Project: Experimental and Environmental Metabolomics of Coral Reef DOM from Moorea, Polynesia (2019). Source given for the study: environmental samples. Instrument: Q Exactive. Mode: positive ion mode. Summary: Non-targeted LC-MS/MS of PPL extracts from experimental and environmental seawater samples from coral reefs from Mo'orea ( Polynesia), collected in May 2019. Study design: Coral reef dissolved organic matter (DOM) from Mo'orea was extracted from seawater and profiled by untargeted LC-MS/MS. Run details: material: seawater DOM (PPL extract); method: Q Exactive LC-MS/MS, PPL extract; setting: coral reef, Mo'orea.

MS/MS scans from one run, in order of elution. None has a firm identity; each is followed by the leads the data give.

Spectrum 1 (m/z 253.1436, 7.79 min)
mz 93.0699 | abundance 15 | ion C7H9+,
mz 95.0856 | abundance 20 | ion C7H11+,
mz 105.0699 | abundance 24 | ion C8H9+,
mz 107.0856 | abundance 21 | ion C8H11+,
mz 119.0856 | abundance 40 | ion C9H11+,
mz 121.1012 | abundance 20 | ion C9H13+,
mz 133.1012 | abundance 34 | ion C10H13+,
mz 143.0856 | abundance 26 | ion C11H11+,
mz 145.1012 | abundance 14 | ion C11H13+,
mz 147.1169 | abundance 35 | ion C11H15+,
mz 151.0755 | abundance 57 | ion C9H11O2+,
mz 157.1013 | abundance 37 | ion C12H13+ (C2H8O4 lost),
mz 159.1170 | abundance 89 | ion C12H15+ (C2H6O4 lost),
mz 161.0962 | abundance 28 | ion C11H13O+ (C3H8O3 lost),
mz 161.1326 | abundance 19 | ion C12H17+ (C2H4O4 lost),
mz 171.1168 | abundance 14 | ion C13H15+ (CH6O4 lost),
mz 173.1326 | abundance 90 | ion C13H17+ (CH4O4 lost),
mz 175.1119 | abundance 18 | ion C12H15O+ (C2H6O3 lost),
mz 177.1275 | abundance 17 | ion C12H17O+ (C2H4O3 lost),
mz 179.0704 | abundance 28 | ion C10H11O3+ (C4H10O lost),
mz 187.1481 | abundance 15,
mz 189.1275 | abundance 14 | ion C13H17O+ (CH2O2 + H2O lost),
mz 199.1482 | abundance 58,
mz 207.1382 | abundance 15 | ion C13H19O2+ (CH2O2 lost),
mz 217.1589 | abundance 59,
mz 235.1329 | abundance 47 | ion C14H19O3+ (H2O lost),
mz 235.1694 | abundance 46,
mz 253.1435 | abundance 100 | ion C14H21O4+ (precursor)
Which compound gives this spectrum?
Ion C14H21O4+, likely [M+H]+ of C14H20O4; structure open.

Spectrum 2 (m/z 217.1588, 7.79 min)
mz 83.0493 | abundance 19 | ion C5H7O+,
mz 89.0599 | abundance 8,
mz 93.0700 | abundance 8 | ion C7H9+,
mz 95.0856 | abundance 9 | ion C7H11+,
mz 101.0598 | abundance 13,
mz 105.0700 | abundance 12 | ion C8H9+,
mz 111.0441 | abundance 59,
mz 119.0857 | abundance 16 | ion C9H11+ (C6H10O lost),
mz 129.0547 | abundance 22,
mz 131.0856 | abundance 14 | ion C10H11+ (C5H10O lost),
mz 133.1013 | abundance 10 | ion C10H13+ (C5H8O lost),
mz 143.0857 | abundance 22 | ion C11H11+ (C4H10O lost),
mz 145.1012 | abundance 8 | ion C11H13+ (C4H8O lost),
mz 147.1169 | abundance 10 | ion C11H15+ (C4H6O lost),
mz 155.0704 | abundance 100,
mz 157.1014 | abundance 35 | ion C12H13+ (C3H8O lost),
mz 159.0808 | abundance 8 | ion C11H11O+ (C4H10 lost),
mz 159.1170 | abundance 63 | ion C12H15+ (C3H6O lost),
mz 161.0963 | abundance 10 | ion C11H13O+ (C4H8 lost),
mz 171.1171 | abundance 22 | ion C13H15+ (C2H6O lost),
mz 173.0811 | abundance 89,
mz 173.1326 | abundance 36 | ion C13H17+ (C2H4O lost),
mz 175.1119 | abundance 8 | ion C12H15O+ (C3H6 lost),
mz 175.1481 | abundance 7 | ion C13H19+ (C2H2O lost),
mz 199.0964 | abundance 9,
mz 199.1124 | abundance 7,
mz 199.1482 | abundance 34 | ion C15H19+ (H2O lost),
mz 217.1594 | abundance 45 | ion C15H21O+ (precursor)
Identity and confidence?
Composition C15H21O+; not identified further.

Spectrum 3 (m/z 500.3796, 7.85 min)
mz 89.0598 | abundance 3,
mz 97.0648 | abundance 2,
mz 99.0441 | abundance 3,
mz 99.0805 | abundance 4 | ion C6H11O+,
mz 101.0962 | abundance 3,
mz 115.0755 | abundance 11 | ion C6H11O2+,
mz 117.0548 | abundance 2,
mz 117.0911 | abundance 100 | ion C6H13O2+,
mz 175.1331 | abundance 43 | ion C9H19O3+,
mz 233.1749 | abundance 15 | ion C12H25O4+,
mz 251.1856 | abundance 3,
mz 291.2168 | abundance 3,
mz 309.2276 | abundance 3,
mz 483.3529 | abundance 7 | ion C24H51O9+ (NH3 lost)
Which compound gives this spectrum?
Likely PPG (8), CC(O)COC(C)COC(C)COC(C)COC(C)COC(C)COC(C)COC(C)CO (C24H50O9, [M+NH4]+). Likely class: Organooxygen compounds.
Ranked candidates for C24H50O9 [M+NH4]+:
  0.77 PPG (8), CC(O)COC(C)COC(C)COC(C)COC(C)COC(C)COC(C)COC(C)CO
  0.05 OCCCOCCCOCCCOCCCOCCCOCCCOCCCOCCCO
  0.04 CC(O)COC(C)COC(C)COC(C)COCC(C)OCC(C)OCC(C)OCC(C)O
  0.14 other

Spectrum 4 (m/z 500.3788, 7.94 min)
mz 97.0648 | abundance 3,
mz 99.0805 | abundance 5 | ion C6H11O+,
mz 101.0961 | abundance 4,
mz 115.0754 | abundance 15 | ion C6H11O2+,
mz 117.0910 | abundance 100 | ion C6H13O2+,
mz 175.1330 | abundance 40 | ion C9H19O3+,
mz 192.1382 | abundance 2,
mz 233.1749 | abundance 14 | ion C12H25O4+,
mz 251.1856 | abundance 3,
mz 291.2168 | abundance 3,
mz 309.0661 | abundance 4,
mz 309.2271 | abundance 2,
mz 447.3469 | abundance 2,
mz 483.3533 | abundance 4
What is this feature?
Likely PPG (8), CC(O)COC(C)COC(C)COC(C)COC(C)COC(C)COC(C)COC(C)CO (C24H50O9, [M+NH4]+). Likely class: Organooxygen compounds.
Ranked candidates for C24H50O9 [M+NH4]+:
  0.77 PPG (8), CC(O)COC(C)COC(C)COC(C)COC(C)COC(C)COC(C)COC(C)CO
  0.05 OCCCOCCCOCCCOCCCOCCCOCCCOCCCOCCCO
  0.04 CC(O)COC(C)COC(C)COC(C)COCC(C)OCC(C)OCC(C)OCC(C)O
  0.14 other

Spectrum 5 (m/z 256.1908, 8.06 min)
mz 81.0701 | abundance 23 | ion C6H9+,
mz 83.0857 | abundance 14 | ion C6H11+,
mz 93.0700 | abundance 11 | ion C7H9+,
mz 95.0856 | abundance 21 | ion C7H11+,
mz 97.0649 | abundance 8 | ion C6H9O+,
mz 97.1013 | abundance 11 | ion C7H13+,
mz 107.0856 | abundance 20 | ion C8H11+,
mz 109.1014 | abundance 11 | ion C8H13+,
mz 111.0805 | abundance 8 | ion C7H11O+,
mz 119.0856 | abundance 6 | ion C9H11+,
mz 121.1013 | abundance 14 | ion C9H13+,
mz 125.0963 | abundance 8 | ion C8H13O+,
mz 133.1013 | abundance 7 | ion C10H13+,
mz 135.1168 | abundance 7 | ion C10H15+,
mz 161.1324 | abundance 7 | ion C12H17+ (C2H9NO3 lost),
mz 163.1483 | abundance 45 | ion C12H19+ (C2H7NO3 lost),
mz 173.1328 | abundance 21 | ion C13H17+ (CH9NO3 lost),
mz 175.1482 | abundance 12 | ion C13H19+ (CH7NO3 lost),
mz 181.1587 | abundance 23 | ion C12H21O+ (C2H5NO2 lost),
mz 192.1747 | abundance 7 | ion C13H22N+ (CH2O2 + H2O lost),
mz 193.1590 | abundance 10 | ion C13H21O+ (CH5NO2 lost),
mz 203.1434 | abundance 8 | ion C14H19O+ (2 H2O + NH3 lost),
mz 210.1854 | abundance 10 | ion C13H24NO+ (CH2O2 lost),
mz 221.1539 | abundance 19 | ion C14H21O2+ (H2O + NH3 lost),
mz 227.1643 | abundance 19 | ion C13H23O3+ (CH3N lost),
mz 238.1804 | abundance 72 | ion C14H24NO2+ (H2O lost),
mz 239.1668 | abundance 8,
mz 245.1750 | abundance 100
What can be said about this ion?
Composition C14H26NO3+; not identified further.

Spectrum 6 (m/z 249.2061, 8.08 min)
mz 93.0699 | abundance 17 | ion C7H9+,
mz 95.0492 | abundance 16 | ion C6H7O+,
mz 101.0962 | abundance 19 | ion C6H13O+,
mz 105.0699 | abundance 15 | ion C8H9+,
mz 107.0856 | abundance 25 | ion C8H11+,
mz 109.0650 | abundance 14 | ion C7H9O+,
mz 111.0442 | abundance 26,
mz 115.0755 | abundance 24 | ion C6H11O2+,
mz 115.1119 | abundance 22 | ion C7H15O+,
mz 117.0911 | abundance 100 | ion C6H13O2+,
mz 119.0856 | abundance 28 | ion C9H11+,
mz 121.1013 | abundance 16 | ion C9H13+,
mz 133.1012 | abundance 16 | ion C10H13+,
mz 145.1012 | abundance 17,
mz 147.1170 | abundance 15 | ion C11H15+,
mz 157.0498 | abundance 29,
mz 157.1014 | abundance 16,
mz 161.0963 | abundance 15,
mz 173.1537 | abundance 31 | ion C10H21O2+ (C3H8O2 lost),
mz 175.1119 | abundance 14,
mz 189.0912 | abundance 15,
mz 189.1274 | abundance 21,
mz 191.1065 | abundance 15,
mz 203.1063 | abundance 14,
mz 203.1433 | abundance 21,
mz 221.1538 | abundance 23,
mz 231.1018 | abundance 18,
mz 231.1380 | abundance 34
Which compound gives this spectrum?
Ion C13H29O4+, likely [M+H]+ of C13H28O4; structure open.

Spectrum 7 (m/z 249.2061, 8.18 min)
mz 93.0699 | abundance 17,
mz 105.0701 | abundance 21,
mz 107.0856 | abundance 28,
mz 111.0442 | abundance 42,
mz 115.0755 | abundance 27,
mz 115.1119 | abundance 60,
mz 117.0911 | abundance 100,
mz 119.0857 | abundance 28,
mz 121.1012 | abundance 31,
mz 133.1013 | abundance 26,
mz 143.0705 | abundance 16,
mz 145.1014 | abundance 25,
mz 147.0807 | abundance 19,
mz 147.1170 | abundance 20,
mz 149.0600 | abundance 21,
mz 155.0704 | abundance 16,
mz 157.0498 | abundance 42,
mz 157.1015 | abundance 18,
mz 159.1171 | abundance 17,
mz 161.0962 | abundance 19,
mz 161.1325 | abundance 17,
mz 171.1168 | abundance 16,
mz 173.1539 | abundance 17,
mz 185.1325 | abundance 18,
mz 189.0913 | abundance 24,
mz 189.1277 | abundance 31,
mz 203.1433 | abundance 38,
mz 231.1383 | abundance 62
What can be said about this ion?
Ion C13H29O4+, likely [M+H]+ of C13H28O4; structure open.

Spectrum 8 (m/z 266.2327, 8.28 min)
mz 97.1012 | abundance 9 | ion C7H13+,
mz 101.0962 | abundance 5 | ion C6H13O+,
mz 115.1118 | abundance 79 | ion C7H15O+ (piece *C(C)COCCCC),
mz 117.0910 | abundance 33 | ion C6H13O2+ (piece *CC(C)OCC(C)O),
mz 173.1537 | abundance 100 | ion C10H21O2+ (piece *C(C)COC(C)COCCCC),
mz 231.1956 | abundance 2,
mz 249.2062 | abundance 65 | ion C13H29O4+ (NH3 lost)
Identity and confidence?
Likely Tri(propylene glycol) butyl ether, CCCCOCC(C)OCC(C)OCC(C)O (C13H28O4, [M+NH4]+). Likely class: Organooxygen compounds.
Ranked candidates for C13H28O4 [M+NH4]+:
  0.71 Tri(propylene glycol) butyl ether, CCCCOCC(C)OCC(C)OCC(C)O
  0.08 3-[3-(3-butoxypropoxy)propoxy]propan-1-ol, CCCCOCCCOCCCOCCCO
  0.21 other

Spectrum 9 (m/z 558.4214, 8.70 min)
mz 81.0701 | abundance 2,
mz 87.0439 | abundance 2,
mz 89.0599 | abundance 4,
mz 97.0649 | abundance 3,
mz 99.0441 | abundance 8 | ion C5H7O2+,
mz 99.0804 | abundance 6 | ion C6H11O+,
mz 101.0962 | abundance 4 | ion C6H13O+,
mz 115.0754 | abundance 21 | ion C6H11O2+,
mz 117.0911 | abundance 100 | ion C6H13O2+,
mz 157.1227 | abundance 2,
mz 175.1330 | abundance 45 | ion C9H19O3+,
mz 233.1749 | abundance 18 | ion C12H25O4+,
mz 251.1865 | abundance 2,
mz 291.2169 | abundance 4,
mz 541.3925 | abundance 3
What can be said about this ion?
Tentatively PPG (9), CC(O)COC(C)COC(C)COC(C)COC(C)COC(C)COC(C)COC(C)COC(C)CO (C27H56O10, [M+NH4]+).
Ranked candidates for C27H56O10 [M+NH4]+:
  0.67 PPG (9), CC(O)COC(C)COC(C)COC(C)COC(C)COC(C)COC(C)COC(C)COC(C)CO
  0.33 other

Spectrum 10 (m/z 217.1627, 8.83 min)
mz 77.0058 | abundance 30 | ion C2H5OS+,
mz 83.0493 | abundance 3 | ion C5H7O+,
mz 83.0857 | abundance 13 | ion C6H11+,
mz 85.1013 | abundance 12 | ion C6H13+,
mz 87.0264 | abundance 4 | ion C4H7S+,
mz 91.0213 | abundance 23 | ion C3H7OS+,
mz 95.0856 | abundance 3 | ion C7H11+,
mz 97.1012 | abundance 21 | ion C7H13+,
mz 101.0598 | abundance 3,
mz 105.0370 | abundance 14 | ion C4H9OS+,
mz 109.1013 | abundance 3 | ion C8H13+,
mz 111.0441 | abundance 11,
mz 111.1169 | abundance 13 | ion C8H15+,
mz 119.0527 | abundance 4 | ion C5H11OS+ (C7H14 lost),
mz 129.0547 | abundance 4,
mz 133.1011 | abundance 2,
mz 143.0859 | abundance 2,
mz 147.0823 | abundance 3,
mz 155.0703 | abundance 19,
mz 157.1013 | abundance 4,
mz 159.1170 | abundance 3,
mz 171.1171 | abundance 4,
mz 173.0810 | abundance 16,
mz 173.1320 | abundance 2,
mz 175.1118 | abundance 6,
mz 199.1119 | abundance 17,
mz 199.1483 | abundance 2,
mz 217.1620 | abundance 100 | ion C12H25OS+ (precursor)
What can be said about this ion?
Ion C12H25OS+, likely [M+H]+ of C12H24OS; structure open. A better scan would help confirm this.

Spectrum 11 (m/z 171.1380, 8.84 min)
mz 79.0544 | abundance 2 | ion C6H7+ (C4H12O2 lost),
mz 81.0701 | abundance 3 | ion C6H9+ (C4H10O2 lost),
mz 83.0857 | abundance 21 | ion C6H11+ (C4H8O2 lost),
mz 87.0441 | abundance 2 | ion C4H7O2+ (C6H12 lost),
mz 88.9527 | abundance 7,
mz 89.0710 | abundance 5,
mz 93.0699 | abundance 4 | ion C7H9+ (C3H10O2 lost),
mz 95.0854 | abundance 5 | ion C7H11+ (C3H8O2 lost),
mz 97.0650 | abundance 3 | ion C6H9O+ (C4H10O lost),
mz 97.1011 | abundance 2 | ion C7H13+ (C3H6O2 lost),
mz 100.1121 | abundance 32,
mz 101.0598 | abundance 6 | ion C5H9O2+ (C5H10 lost),
mz 107.0857 | abundance 5 | ion C8H11+ (C2H8O2 lost),
mz 109.1012 | abundance 6 | ion C8H13+ (C2H6O2 lost),
mz 111.0441 | abundance 1,
mz 111.0806 | abundance 5 | ion C7H11O+ (C3H8O lost),
mz 111.1167 | abundance 3 | ion C8H15+ (C2H4O2 lost),
mz 113.1074 | abundance 2,
mz 125.0961 | abundance 2 | ion C8H13O+ (C2H6O lost),
mz 125.1327 | abundance 6 | ion C9H17+ (CH2O2 lost),
mz 129.0913 | abundance 2 | ion C7H13O2+ (C3H6 lost),
mz 135.1168 | abundance 4 | ion C10H15+ (2 H2O lost),
mz 142.1466 | abundance 9,
mz 143.0855 | abundance 4,
mz 153.0911 | abundance 2,
mz 153.1273 | abundance 6 | ion C10H17O+ (H2O lost),
mz 156.0935 | abundance 6,
mz 171.1379 | abundance 100 | ion C10H19O2+ (precursor)
What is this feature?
Ion C10H19O2+, likely [M+H]+ of C10H18O2; structure open.

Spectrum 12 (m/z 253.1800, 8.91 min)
mz 81.0337 | abundance 42 | ion C5H5O+,
mz 81.0700 | abundance 31 | ion C6H9+,
mz 85.0285 | abundance 31 | ion C4H5O2+,
mz 93.0699 | abundance 40 | ion C7H9+,
mz 95.0492 | abundance 97 | ion C6H7O+,
mz 95.0855 | abundance 32 | ion C7H11+,
mz 105.0699 | abundance 40 | ion C8H9+,
mz 107.0855 | abundance 40 | ion C8H11+,
mz 109.0648 | abundance 26 | ion C7H9O+,
mz 109.1012 | abundance 30 | ion C8H13+,
mz 119.0856 | abundance 82 | ion C9H11+,
mz 121.1012 | abundance 89 | ion C9H13+,
mz 127.0754 | abundance 86 | ion C7H11O2+,
mz 133.1012 | abundance 35 | ion C10H13+,
mz 135.1168 | abundance 28 | ion C10H15+,
mz 143.0856 | abundance 39,
mz 145.1012 | abundance 100,
mz 147.0805 | abundance 27,
mz 159.1169 | abundance 41 | ion C12H15+ (C3H10O3 lost),
mz 161.0962 | abundance 37,
mz 161.1325 | abundance 48 | ion C12H17+ (C3H8O3 lost),
mz 163.1118 | abundance 48 | ion C11H15O+ (C4H10O2 lost),
mz 175.1482 | abundance 30 | ion C13H19+ (C2H6O3 lost),
mz 179.1430 | abundance 25 | ion C12H19O+ (C3H6O2 lost),
mz 185.1325 | abundance 57 | ion C14H17+ (CH8O3 lost),
mz 203.1431 | abundance 58 | ion C14H19O+ (CH6O2 lost),
mz 221.1537 | abundance 40 | ion C14H21O2+ (CH4O lost),
mz 235.1694 | abundance 28 | ion C15H23O2+ (H2O lost)
What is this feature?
Ion C15H25O3+, likely [M+H]+ of C15H24O3; structure open.

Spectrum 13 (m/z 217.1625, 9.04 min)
mz 77.0058 | abundance 29 | ion C2H5OS+,
mz 83.0493 | abundance 3 | ion C5H7O+,
mz 83.0857 | abundance 12 | ion C6H11+,
mz 85.1013 | abundance 11 | ion C6H13+,
mz 87.0264 | abundance 2 | ion C4H7S+,
mz 91.0212 | abundance 15 | ion C3H7OS+,
mz 95.0855 | abundance 3 | ion C7H11+,
mz 97.1012 | abundance 24 | ion C7H13+,
mz 101.0597 | abundance 2,
mz 105.0370 | abundance 9 | ion C4H9OS+,
mz 109.1012 | abundance 3 | ion C8H13+,
mz 111.0441 | abundance 14,
mz 111.1169 | abundance 16 | ion C8H15+,
mz 119.0527 | abundance 6 | ion C5H11OS+ (C7H14 lost),
mz 129.0547 | abundance 4,
mz 133.0681 | abundance 3 | ion C6H13OS+ (C6H12 lost),
mz 143.0862 | abundance 2,
mz 147.0826 | abundance 3,
mz 155.0704 | abundance 18,
mz 157.1013 | abundance 6,
mz 159.1169 | abundance 2,
mz 161.0973 | abundance 2,
mz 171.1169 | abundance 5,
mz 173.0810 | abundance 15,
mz 175.1118 | abundance 4,
mz 189.1274 | abundance 3,
mz 199.1118 | abundance 8,
mz 217.1621 | abundance 100 | ion C12H25OS+ (precursor)
Which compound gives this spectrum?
Ion C12H25OS+, likely [M+H]+ of C12H24OS; structure open. A better scan would help confirm this.

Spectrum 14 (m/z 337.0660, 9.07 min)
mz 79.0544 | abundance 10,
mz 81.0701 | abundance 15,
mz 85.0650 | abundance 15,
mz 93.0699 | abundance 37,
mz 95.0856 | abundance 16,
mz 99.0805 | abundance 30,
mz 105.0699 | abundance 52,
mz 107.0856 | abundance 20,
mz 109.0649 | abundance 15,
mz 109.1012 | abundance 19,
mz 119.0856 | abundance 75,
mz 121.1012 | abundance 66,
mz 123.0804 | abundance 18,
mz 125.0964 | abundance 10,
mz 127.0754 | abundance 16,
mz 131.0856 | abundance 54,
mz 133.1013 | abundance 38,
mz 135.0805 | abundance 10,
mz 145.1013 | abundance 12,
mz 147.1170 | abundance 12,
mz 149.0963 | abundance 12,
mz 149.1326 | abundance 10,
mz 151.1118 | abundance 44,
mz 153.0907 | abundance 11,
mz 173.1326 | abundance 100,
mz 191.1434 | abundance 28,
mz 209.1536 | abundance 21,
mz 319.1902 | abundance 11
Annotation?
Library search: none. Tentative formulas, best first: C14H18BrN4O+ (88% of fragment height); C17H18ClO3S+ (91% of fragment height). Low-mass fragments fit 135.0805 C9H11O+, 133.1013 C10H13+, 131.0856 C10H11+, 127.0754 C7H11O2+, 125.0964 C8H13O+, 123.0804 C8H11O+, 121.1012 C9H13+, 119.0856 C9H11+, 109.1012 C8H13+, 109.0649 C7H9O+, 107.0856 C8H11+, 105.0699 C8H9+, 99.0805 C6H11O+, 95.0856 C7H11+, 93.0699 C7H9+, 85.0650 C5H9O+, 81.0701 C6H9+, 79.0544 C6H7+.

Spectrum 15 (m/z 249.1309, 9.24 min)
mz 95.0856 | abundance 4 | ion C7H11+,
mz 107.0856 | abundance 5 | ion C8H11+,
mz 119.0856 | abundance 5 | ion C9H11+,
mz 121.1012 | abundance 3 | ion C9H13+,
mz 133.1012 | abundance 7 | ion C10H13+,
mz 147.1169 | abundance 7 | ion C11H15+,
mz 161.0420 | abundance 11 | ion C10H9S+ (C5H12O lost),
mz 161.0961 | abundance 16 | ion C11H13O+ (C4H8S lost),
mz 161.1324 | abundance 3 | ion C12H17+ (C3H4OS lost),
mz 163.0576 | abundance 8 | ion C10H11S+ (C5H10O lost),
mz 163.1482 | abundance 4 | ion C12H19+ (C3H2OS lost),
mz 171.1169 | abundance 3 | ion C13H15+ (C2H6OS lost),
mz 173.1326 | abundance 3 | ion C13H17+ (C2H4OS lost),
mz 175.0577 | abundance 39 | ion C11H11S+ (C4H10O lost),
mz 175.1117 | abundance 4 | ion C12H15O+ (C3H6S lost),
mz 189.0733 | abundance 29 | ion C12H13S+ (C3H8O lost),
mz 189.1275 | abundance 5 | ion C13H17O+ (C2H4S lost),
mz 189.1637 | abundance 7 | ion C14H21+ (COS lost),
mz 191.1429 | abundance 4 | ion C13H19O+ (C2H2S lost),
mz 198.1404 | abundance 4,
mz 203.0889 | abundance 7 | ion C13H15S+ (C2H6O lost),
mz 203.1795 | abundance 5,
mz 213.1638 | abundance 5,
mz 216.0969 | abundance 4,
mz 231.1202 | abundance 5 | ion C15H19S+ (H2O lost),
mz 231.1744 | abundance 48,
mz 232.1279 | abundance 3,
mz 249.1306 | abundance 100 | ion C15H21OS+ (precursor)
Annotation?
Composition C15H21OS+; not identified further.

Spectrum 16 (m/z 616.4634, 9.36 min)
mz 81.0700 | abundance 5 | ion C6H9+,
mz 87.0443 | abundance 4,
mz 89.0598 | abundance 7 | ion C4H9O2+,
mz 95.0492 | abundance 3,
mz 95.0855 | abundance 4 | ion C7H11+,
mz 97.0649 | abundance 6 | ion C6H9O+,
mz 99.0442 | abundance 4 | ion C5H7O2+,
mz 99.0805 | abundance 10 | ion C6H11O+,
mz 101.0961 | abundance 7 | ion C6H13O+,
mz 105.0700 | abundance 4,
mz 107.0856 | abundance 5 | ion C8H11+,
mz 109.0652 | abundance 3,
mz 109.1010 | abundance 4 | ion C8H13+,
mz 115.0755 | abundance 28 | ion C6H11O2+,
mz 117.0911 | abundance 100 | ion C6H13O2+,
mz 119.0856 | abundance 4,
mz 121.0649 | abundance 3,
mz 121.1015 | abundance 3,
mz 123.0803 | abundance 3,
mz 133.0859 | abundance 5 | ion C6H13O3+,
mz 135.0806 | abundance 3,
mz 135.1170 | abundance 3,
mz 145.1012 | abundance 3,
mz 157.1227 | abundance 4,
mz 159.1172 | abundance 3,
mz 175.1330 | abundance 46 | ion C9H19O3+,
mz 233.1747 | abundance 21 | ion C12H25O4+,
mz 291.2165 | abundance 5 | ion C15H31O5+
What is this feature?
Tentatively PPG (10), CC(O)COC(C)COC(C)COC(C)COC(C)COC(C)COC(C)COC(C)COC(C)COC(C)CO (C30H62O11, [M+NH4]+).
Ranked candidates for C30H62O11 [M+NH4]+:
  0.67 PPG (10), CC(O)COC(C)COC(C)COC(C)COC(C)COC(C)COC(C)COC(C)COC(C)COC(C)CO
  0.07 CC(O)COC(C)COC(C)COC(C)COC(C)COCC(C)OCC(C)OCC(C)OCC(C)OCC(C)O
  0.26 other

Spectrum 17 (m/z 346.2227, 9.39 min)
mz 81.0702 | abundance 12 | ion C6H9+,
mz 91.0543 | abundance 100 | ion C7H7+,
mz 93.0702 | abundance 10 | ion C7H9+,
mz 95.0494 | abundance 7 | ion C6H7O+,
mz 95.0856 | abundance 16 | ion C7H11+,
mz 98.9844 | abundance 11,
mz 107.0856 | abundance 14 | ion C8H11+,
mz 109.1013 | abundance 17 | ion C8H13+,
mz 113.0598 | abundance 64 | ion C6H9O2+,
mz 119.0857 | abundance 7 | ion C9H11+,
mz 121.1012 | abundance 13 | ion C9H13+,
mz 125.0963 | abundance 8 | ion C8H13O+,
mz 133.1015 | abundance 7 | ion C10H13+,
mz 145.1013 | abundance 8 | ion C11H13+,
mz 149.0964 | abundance 14 | ion C10H13O+,
mz 151.1118 | abundance 7 | ion C10H15O+,
mz 155.1066 | abundance 8 | ion C9H15O2+,
mz 177.0913 | abundance 14 | ion C11H13O2+,
mz 209.1173 | abundance 18,
mz 237.1119 | abundance 16,
mz 241.1426 | abundance 7 | ion C13H21O4+,
mz 265.2164 | abundance 17,
mz 269.1380 | abundance 24 | ion C14H21O5+ (C3H11NO lost),
mz 283.1694 | abundance 8,
mz 293.2112 | abundance 15,
mz 311.1639 | abundance 8,
mz 328.2993 | abundance 7,
mz 329.1752 | abundance 15
Which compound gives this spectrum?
Ion C17H32NO6+, likely [M+NH4]+ of C17H28O6; structure open. A better scan would help confirm this.

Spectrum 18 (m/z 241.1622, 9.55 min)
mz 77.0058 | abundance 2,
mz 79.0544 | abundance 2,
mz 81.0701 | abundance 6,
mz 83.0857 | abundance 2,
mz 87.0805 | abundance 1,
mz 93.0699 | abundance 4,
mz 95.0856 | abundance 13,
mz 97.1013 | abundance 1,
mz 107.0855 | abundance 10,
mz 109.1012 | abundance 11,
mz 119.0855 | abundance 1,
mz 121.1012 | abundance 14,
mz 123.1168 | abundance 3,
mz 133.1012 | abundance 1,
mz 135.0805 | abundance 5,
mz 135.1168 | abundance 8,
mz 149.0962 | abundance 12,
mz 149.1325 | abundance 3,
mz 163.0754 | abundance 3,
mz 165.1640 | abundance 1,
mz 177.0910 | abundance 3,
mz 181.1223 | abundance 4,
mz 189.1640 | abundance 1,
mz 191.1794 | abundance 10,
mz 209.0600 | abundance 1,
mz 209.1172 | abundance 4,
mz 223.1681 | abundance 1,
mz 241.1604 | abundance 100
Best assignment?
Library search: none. Tentative formulas, best first: C14H25OS+ (81% of fragment height). Under C14H25OS+: fragments: 191.1794 C14H23+, 189.1640 C14H21+, 165.1640 C12H21+, 149.1325 C11H17+, 149.0962 C10H13O+, 135.1168 C10H15+, 135.0805 C9H11O+, 133.1012 C10H13+, 123.1168 C9H15+, 121.1012 C9H13+, 119.0855 C9H11+, 109.1012 C8H13+, 107.0855 C8H11+, 97.1013 C7H13+, 95.0856 C7H11+, 93.0699 C7H9+, 87.0805 C5H11O+, 83.0857 C6H11+, 81.0701 C6H9+, 79.0544 C6H7+, 77.0058 C2H5OS+.

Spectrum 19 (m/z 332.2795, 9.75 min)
mz 79.0544 | abundance 2,
mz 81.0700 | abundance 3,
mz 83.0856 | abundance 15 | ion C6H11+,
mz 91.0541 | abundance 3,
mz 93.0699 | abundance 13 | ion C7H9+,
mz 95.0855 | abundance 40 | ion C7H11+,
mz 97.0648 | abundance 10 | ion C6H9O+,
mz 97.1012 | abundance 3,
mz 107.0855 | abundance 29 | ion C8H11+,
mz 109.1012 | abundance 27 | ion C8H13+,
mz 111.0804 | abundance 3,
mz 119.0855 | abundance 6 | ion C9H11+,
mz 121.1012 | abundance 25 | ion C9H13+,
mz 123.1168 | abundance 3,
mz 125.0961 | abundance 5 | ion C8H13O+,
mz 135.1168 | abundance 100 | ion C10H15+,
mz 149.1325 | abundance 12 | ion C11H17+,
mz 151.1481 | abundance 3,
mz 153.1274 | abundance 22 | ion C10H17O+,
mz 191.1793 | abundance 31,
mz 209.1900 | abundance 6
Annotation?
Ion C18H38NO4+, likely [M+NH4]+ of C18H34O4; structure open.
Ranked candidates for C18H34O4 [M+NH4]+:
  0.29 CC(C)CC(C)(C#CC(C)(CC(C)C)OCCO)OCCO
  0.71 other
